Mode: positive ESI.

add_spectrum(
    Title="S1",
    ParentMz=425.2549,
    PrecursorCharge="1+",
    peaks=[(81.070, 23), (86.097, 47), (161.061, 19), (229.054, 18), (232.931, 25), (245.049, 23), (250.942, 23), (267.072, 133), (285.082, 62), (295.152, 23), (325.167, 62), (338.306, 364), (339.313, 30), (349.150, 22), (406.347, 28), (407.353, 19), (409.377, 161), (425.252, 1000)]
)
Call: Fragments with one fitting formula: 86.097 C5H12N+, 81.070 C6H9+. Retention 3.8 min.

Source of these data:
Species: Zea mays with Bacillus subtilis
Instrument: Q-Exactive
Preparation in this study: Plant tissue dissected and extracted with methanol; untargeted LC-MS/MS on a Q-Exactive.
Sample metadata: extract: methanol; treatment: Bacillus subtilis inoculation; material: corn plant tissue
Data set: Corn-Bacillus Interaction V
Tags: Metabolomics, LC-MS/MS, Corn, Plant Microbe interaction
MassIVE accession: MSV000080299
